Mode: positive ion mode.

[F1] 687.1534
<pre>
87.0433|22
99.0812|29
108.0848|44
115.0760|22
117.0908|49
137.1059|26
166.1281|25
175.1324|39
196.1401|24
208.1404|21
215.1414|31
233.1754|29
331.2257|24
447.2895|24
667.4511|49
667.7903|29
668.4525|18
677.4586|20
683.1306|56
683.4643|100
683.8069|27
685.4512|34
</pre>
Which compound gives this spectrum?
Low-mass fragments fit 117.0908 C6H13O2+, 87.0433 C4H7O2+. Eluted at 576 s.

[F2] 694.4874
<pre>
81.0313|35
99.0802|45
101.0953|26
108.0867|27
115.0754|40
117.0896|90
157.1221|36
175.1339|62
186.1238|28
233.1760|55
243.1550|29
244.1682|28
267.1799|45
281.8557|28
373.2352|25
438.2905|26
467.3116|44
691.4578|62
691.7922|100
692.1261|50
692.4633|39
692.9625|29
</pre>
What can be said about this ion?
Low-mass fragments fit 157.1221 C9H17O2+, 115.0754 C6H11O2+, 99.0802 C6H11O+. Eluted at 577 s.

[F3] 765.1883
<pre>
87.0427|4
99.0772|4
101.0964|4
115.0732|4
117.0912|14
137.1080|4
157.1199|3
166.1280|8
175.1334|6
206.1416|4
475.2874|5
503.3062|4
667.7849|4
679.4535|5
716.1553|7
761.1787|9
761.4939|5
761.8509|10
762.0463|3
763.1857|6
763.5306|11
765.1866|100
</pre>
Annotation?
Tentative composition C32H38NaO20+. This scan alone may not settle the call. Eluted at 577 s.

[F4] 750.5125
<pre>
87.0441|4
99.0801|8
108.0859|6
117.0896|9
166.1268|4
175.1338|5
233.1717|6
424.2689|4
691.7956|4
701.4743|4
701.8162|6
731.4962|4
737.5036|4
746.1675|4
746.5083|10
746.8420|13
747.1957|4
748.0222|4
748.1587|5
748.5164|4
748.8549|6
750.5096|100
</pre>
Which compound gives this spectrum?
Low-mass fragments fit 99.0801 C6H11O+, 87.0441 C4H7O2+. Eluted at 580 s.

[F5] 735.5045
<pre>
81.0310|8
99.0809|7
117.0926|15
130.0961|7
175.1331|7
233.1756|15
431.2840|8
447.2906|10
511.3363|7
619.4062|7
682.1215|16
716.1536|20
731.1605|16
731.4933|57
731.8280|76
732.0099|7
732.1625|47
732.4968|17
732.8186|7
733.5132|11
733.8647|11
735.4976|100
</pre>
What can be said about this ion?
Low-mass fragments fit 99.0809 C6H11O+. Eluted at 581 s.

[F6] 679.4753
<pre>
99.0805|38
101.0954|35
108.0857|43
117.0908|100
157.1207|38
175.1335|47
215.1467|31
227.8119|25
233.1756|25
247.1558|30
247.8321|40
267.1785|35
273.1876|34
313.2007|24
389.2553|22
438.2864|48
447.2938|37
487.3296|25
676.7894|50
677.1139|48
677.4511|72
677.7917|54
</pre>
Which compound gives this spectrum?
Low-mass fragments fit 117.0908 C6H13O2+, 99.0805 C6H11O+. Eluted at 582 s.

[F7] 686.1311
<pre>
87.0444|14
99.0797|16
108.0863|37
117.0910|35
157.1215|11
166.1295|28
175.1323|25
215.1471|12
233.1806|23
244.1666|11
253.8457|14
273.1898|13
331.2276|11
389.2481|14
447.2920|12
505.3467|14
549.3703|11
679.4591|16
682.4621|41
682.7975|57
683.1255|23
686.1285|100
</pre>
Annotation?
Low-mass fragments fit 117.0910 C6H13O2+, 87.0444 C4H7O2+. Eluted at 582 s.

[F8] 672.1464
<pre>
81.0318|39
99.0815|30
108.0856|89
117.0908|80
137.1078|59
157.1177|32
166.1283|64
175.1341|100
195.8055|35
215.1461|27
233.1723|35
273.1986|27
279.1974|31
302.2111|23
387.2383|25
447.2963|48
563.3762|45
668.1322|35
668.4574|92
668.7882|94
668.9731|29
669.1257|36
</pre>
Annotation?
Low-mass fragments fit 137.1078 C8H13N2+, 117.0908 C6H13O2+. Eluted at 584 s.

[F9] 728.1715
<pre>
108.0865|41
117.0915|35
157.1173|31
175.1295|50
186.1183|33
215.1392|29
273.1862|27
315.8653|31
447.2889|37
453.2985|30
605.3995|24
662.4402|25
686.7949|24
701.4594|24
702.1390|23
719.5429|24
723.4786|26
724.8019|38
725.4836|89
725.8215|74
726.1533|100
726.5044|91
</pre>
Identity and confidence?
Low-mass fragments fit 117.0915 C6H13O2+. Eluted at 585 s.

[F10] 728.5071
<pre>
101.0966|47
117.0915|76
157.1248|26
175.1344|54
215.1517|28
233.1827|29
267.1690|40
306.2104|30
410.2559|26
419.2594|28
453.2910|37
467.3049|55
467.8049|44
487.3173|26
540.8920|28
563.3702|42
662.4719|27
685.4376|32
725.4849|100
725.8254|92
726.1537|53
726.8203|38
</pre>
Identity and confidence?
Low-mass fragments fit 117.0915 C6H13O2+, 101.0966 C6H13O+. Eluted at 586 s.

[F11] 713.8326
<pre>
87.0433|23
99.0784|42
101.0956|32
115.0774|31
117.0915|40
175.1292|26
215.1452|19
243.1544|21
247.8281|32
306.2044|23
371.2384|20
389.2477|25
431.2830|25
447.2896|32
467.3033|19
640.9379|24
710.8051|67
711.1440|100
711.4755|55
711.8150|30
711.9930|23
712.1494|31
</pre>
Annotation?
Low-mass fragments fit 117.0915 C6H13O2+, 87.0433 C4H7O2+. Eluted at 588 s.

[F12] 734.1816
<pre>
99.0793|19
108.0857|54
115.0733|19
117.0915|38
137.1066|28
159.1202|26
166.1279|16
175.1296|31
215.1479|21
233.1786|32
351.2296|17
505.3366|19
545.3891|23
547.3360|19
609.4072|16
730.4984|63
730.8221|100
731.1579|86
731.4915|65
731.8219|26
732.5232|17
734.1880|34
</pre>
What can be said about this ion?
Low-mass fragments fit 137.1066 C8H13N2+, 117.0915 C6H13O2+. Eluted at 588 s.

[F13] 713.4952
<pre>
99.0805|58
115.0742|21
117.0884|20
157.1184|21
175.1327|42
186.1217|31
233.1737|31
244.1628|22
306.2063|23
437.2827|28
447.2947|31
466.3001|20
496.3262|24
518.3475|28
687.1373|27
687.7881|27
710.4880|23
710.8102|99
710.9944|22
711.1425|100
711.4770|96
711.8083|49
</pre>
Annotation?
Low-mass fragments fit 99.0805 C6H11O+. Eluted at 589 s.

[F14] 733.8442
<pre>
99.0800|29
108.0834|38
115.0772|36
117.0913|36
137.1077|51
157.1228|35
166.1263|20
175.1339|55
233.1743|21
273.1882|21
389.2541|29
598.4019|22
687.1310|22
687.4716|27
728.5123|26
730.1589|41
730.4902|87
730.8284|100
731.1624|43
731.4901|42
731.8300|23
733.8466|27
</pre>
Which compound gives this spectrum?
Low-mass fragments fit 157.1228 C9H17O2+, 137.1077 C8H13N2+, 117.0913 C6H13O2+. Eluted at 590 s.

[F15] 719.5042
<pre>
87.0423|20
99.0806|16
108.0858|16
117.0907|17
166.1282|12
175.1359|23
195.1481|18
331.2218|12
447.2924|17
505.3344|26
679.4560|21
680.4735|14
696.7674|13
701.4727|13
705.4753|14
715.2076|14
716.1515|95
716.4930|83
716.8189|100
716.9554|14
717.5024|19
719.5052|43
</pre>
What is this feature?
Low-mass fragments fit 117.0907 C6H13O2+, 99.0806 C6H11O+. Eluted at 591 s.

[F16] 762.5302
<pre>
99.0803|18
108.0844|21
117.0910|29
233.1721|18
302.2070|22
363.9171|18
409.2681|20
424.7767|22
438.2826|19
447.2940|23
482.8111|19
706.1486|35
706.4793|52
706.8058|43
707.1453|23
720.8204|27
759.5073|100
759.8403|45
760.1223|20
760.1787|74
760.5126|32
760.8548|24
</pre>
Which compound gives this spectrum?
Tentative composition C40H77NO10P+. This scan alone may not settle the call. Much of the strong signal is not assigned to this ion. Eluted at 594 s.

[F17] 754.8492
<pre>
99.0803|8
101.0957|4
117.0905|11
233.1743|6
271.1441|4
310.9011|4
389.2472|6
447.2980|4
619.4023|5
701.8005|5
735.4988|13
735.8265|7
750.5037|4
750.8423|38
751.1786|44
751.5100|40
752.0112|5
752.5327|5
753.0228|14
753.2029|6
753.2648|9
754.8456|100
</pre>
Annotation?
Low-mass fragments fit 101.0957 C6H13O+, 99.0803 C6H11O+. Eluted at 596 s.

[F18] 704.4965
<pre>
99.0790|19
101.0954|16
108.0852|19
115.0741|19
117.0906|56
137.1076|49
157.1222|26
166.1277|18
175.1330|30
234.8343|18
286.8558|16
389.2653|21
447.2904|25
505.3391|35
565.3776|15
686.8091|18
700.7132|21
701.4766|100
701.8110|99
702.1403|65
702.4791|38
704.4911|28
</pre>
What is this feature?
Low-mass fragments fit 157.1222 C9H17O2+, 137.1076 C8H13N2+, 117.0906 C6H13O2+. Eluted at 597 s.

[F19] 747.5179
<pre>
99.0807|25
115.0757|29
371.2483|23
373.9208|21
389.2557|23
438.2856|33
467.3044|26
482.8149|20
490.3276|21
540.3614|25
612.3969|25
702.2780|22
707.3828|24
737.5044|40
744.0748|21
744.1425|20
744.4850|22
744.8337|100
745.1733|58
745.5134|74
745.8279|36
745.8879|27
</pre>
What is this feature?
Low-mass fragments fit 115.0757 C6H11O2+, 99.0807 C6H11O+. Eluted at 599 s.

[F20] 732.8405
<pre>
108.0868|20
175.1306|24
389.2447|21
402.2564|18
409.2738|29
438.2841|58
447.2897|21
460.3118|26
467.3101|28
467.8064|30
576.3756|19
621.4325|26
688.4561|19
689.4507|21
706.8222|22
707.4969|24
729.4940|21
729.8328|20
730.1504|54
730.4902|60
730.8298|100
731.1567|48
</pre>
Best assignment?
Not annotated. Eluted at 603 s.

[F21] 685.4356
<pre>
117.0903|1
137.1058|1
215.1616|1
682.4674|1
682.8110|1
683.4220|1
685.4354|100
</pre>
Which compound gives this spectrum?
Composition C42H63NaO4P+; not identified further. This ion alone may not settle the call. Eluted at 603 s.

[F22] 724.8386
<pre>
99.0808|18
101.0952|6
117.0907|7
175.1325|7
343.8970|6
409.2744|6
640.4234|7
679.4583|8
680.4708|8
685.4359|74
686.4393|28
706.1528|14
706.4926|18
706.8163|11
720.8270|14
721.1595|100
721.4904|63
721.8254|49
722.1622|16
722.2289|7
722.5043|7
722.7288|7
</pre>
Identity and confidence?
Low-mass fragments fit 117.0907 C6H13O2+, 99.0808 C6H11O+. Eluted at 609 s.
